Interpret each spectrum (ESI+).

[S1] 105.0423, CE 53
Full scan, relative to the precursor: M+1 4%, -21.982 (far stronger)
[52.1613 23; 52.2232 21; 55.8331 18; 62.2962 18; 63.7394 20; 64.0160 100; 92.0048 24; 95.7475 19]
The ion is C4H6N2Na+. This ion alone may not settle the call. Much of the strong signal is not assigned to this ion. Elutes at 1882 s.

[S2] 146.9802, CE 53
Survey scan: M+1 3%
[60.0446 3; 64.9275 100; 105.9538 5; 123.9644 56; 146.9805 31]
Reads as inorganic or metal-containing ion. Elutes at 1882 s.

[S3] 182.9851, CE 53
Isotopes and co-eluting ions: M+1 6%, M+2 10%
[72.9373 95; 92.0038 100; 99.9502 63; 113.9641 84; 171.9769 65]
Reads as inorganic or metal-containing ion. Elutes at 1882 s.

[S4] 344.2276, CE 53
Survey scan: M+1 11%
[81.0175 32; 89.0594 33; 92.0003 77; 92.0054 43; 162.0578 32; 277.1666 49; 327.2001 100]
Tentative composition C14H34NO8+. This scan alone may not settle the call. Elutes at 1882 s.

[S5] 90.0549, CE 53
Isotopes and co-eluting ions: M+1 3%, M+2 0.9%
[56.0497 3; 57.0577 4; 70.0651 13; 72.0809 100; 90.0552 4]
The ion is C3H8NO2+. Much of the strong signal is not assigned to this ion. Elutes at 1885 s.

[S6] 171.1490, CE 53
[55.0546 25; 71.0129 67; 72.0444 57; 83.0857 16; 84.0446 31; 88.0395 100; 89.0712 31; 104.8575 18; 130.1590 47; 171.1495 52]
The ion is C9H19N2O+. This scan alone may not settle the call. Much of the strong signal is not assigned to this ion. Elutes at 1885 s.

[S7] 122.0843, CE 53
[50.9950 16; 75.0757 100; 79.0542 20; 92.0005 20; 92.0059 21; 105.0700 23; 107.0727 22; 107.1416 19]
Low-mass fragments fit 79.0542 C6H7+. The spectrum may be mixed. Elutes at 1886 s.

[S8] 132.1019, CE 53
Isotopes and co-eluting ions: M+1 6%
[54.0668 4; 86.0602 7 C4H8NO+; 86.0964 100 C5H12N+; 90.0551 6 C3H8NO2+; 103.1290 6; 132.1021 5 C6H14NO2+ (precursor)]
C6H14NO2+; most likely C6H13NO2 as [M+H]+. No structure assigned. Elutes at 1888 s.
Ranked candidates for C6H13NO2 [M+H]+: 2-(propylamino)propanoic acid, CCCNC(C)C(=O)O: 7%; Leucine, CC(C)CC(N)C(=O)O: 5%; Isoleucine, CCC(C)C(N)C(=O)O: 4%; something else: 84%

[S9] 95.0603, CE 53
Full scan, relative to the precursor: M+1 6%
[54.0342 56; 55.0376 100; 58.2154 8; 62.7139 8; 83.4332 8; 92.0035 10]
The ion is C5H7N2+. May be an in-source fragment. Much of the strong signal is not assigned to this ion. Elutes at 1888 s.

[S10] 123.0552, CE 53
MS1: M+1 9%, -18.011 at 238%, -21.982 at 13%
[76.9756 8; 80.0495 48 C5H6N+; 95.0603 19 C5H7N2+; 96.0448 15 C5H6NO+; 118.9229 9; 123.0553 100 C6H7N2O+ (precursor)]
Tentatively Nicotinamide, NC(=O)c1cccnc1 (C6H6N2O, [M+H]+). Class: Pyridines and derivatives. Elutes at 1888 s.
Ranked candidates for C6H6N2O [M+H]+: Nicotinamide, NC(=O)c1cccnc1: 63%; Isonicotinamide, NC(=O)c1ccncc1: 10%; something else: 27%

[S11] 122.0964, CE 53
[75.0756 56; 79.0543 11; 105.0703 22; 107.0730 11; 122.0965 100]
C8H12N+; most likely C8H11N as [M+H]+. No structure assigned. The spectrum may be mixed. Elutes at 1889 s.

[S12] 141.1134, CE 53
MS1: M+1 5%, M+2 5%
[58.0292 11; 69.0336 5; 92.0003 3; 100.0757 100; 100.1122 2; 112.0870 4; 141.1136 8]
Tentative composition C6H13N4+. Elutes at 1889 s.

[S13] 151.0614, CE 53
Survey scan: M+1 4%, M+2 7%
[72.9372 4; 87.0042 7; 94.0397 7 C4H4N3+; 110.0349 16 C4H4N3O+; 113.9635 7; 128.0044 5; 133.0509 9 C6H5N4+; 141.9120 5; 151.0616 100 C6H7N4O+ (precursor)]
Tentative composition C6H7N4O+. Elutes at 1892 s.

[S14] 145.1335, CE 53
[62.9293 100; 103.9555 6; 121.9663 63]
The ion is C7H17N2O+. This ion alone may not settle the call. Much of the strong signal is not assigned to this ion. The spectrum may be mixed. Elutes at 1892 s.

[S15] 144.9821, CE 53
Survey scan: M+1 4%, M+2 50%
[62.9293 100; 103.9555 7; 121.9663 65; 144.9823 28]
Reads as inorganic or metal-containing ion. Elutes at 1895 s.

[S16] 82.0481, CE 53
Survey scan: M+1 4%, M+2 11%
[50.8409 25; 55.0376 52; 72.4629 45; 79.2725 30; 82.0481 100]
The ion is C4H5N2+. What was isolated is the M+1 isotope of that ion. Elutes at 1895 s.

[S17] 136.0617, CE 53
[103.0329 14; 119.0350 21 C5H3N4+; 136.0620 100 C5H6N5+ (precursor)]
The ion is C5H6N5+. This scan alone may not settle the call. The spectrum may be mixed. Elutes at 1895 s.

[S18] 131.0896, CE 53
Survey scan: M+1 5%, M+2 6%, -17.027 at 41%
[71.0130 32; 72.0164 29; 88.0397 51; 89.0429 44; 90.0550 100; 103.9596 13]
C6H12NO2+; most likely C6H11NO2 as [M+H]+. No structure assigned. What was isolated is the M+1 isotope of that ion. Elutes at 1895 s.

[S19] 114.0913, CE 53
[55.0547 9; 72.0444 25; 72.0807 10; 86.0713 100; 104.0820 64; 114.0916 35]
The ion is C6H12NO+. The spectrum may be mixed. Elutes at 1895 s.

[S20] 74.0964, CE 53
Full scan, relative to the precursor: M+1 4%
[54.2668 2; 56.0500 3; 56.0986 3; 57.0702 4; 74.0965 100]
The ion is C4H12N+. Elutes at 1898 s.

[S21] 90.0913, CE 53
[57.0576 3; 70.0653 11; 72.0809 100 C4H10N+; 90.0914 57 C4H12NO+ (precursor)]
Likely Dimethylethanolamine, CN(C)CCO (C4H11NO, [M+H]+). Class: Organonitrogen compounds. The spectrum may be mixed. Elutes at 1898 s.
Ranked candidates for C4H11NO [M+H]+: Dimethylethanolamine, CN(C)CCO: 77%; something else: 23%

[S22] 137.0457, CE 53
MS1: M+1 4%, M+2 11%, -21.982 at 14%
[55.0294 6 C2H3N2+; 82.0403 5 C3H4N3+; 96.0442 5; 110.0352 14 C4H4N3O+; 113.0471 5; 119.0352 11 C5H3N4+; 137.0461 100 C5H5N4O+ (precursor)]
Likely Hypoxanthine, Oc1ncnc2nc[nH]c12 (C5H4N4O, [M+H]+). Class: Imidazopyrimidines. Elutes at 1898 s.
Ranked candidates for C5H4N4O [M+H]+: Hypoxanthine, Oc1ncnc2nc[nH]c12: 76%; Allopurinol, Oc1ncnc2n[nH]cc12: 5%; something else: 19%

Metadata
Organism: Mus musculus
Instrument: Thermo Q Exactive Orbitrap
Preparation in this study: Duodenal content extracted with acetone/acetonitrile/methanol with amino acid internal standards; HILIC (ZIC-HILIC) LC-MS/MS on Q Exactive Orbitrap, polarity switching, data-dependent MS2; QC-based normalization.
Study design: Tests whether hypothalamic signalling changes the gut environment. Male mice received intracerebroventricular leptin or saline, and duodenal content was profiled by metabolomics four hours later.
Material: duodenum intestinal content
Time: 4 h after injection
Treatment: intracerebroventricular leptin
Dose: 3 µg per mouse
Title: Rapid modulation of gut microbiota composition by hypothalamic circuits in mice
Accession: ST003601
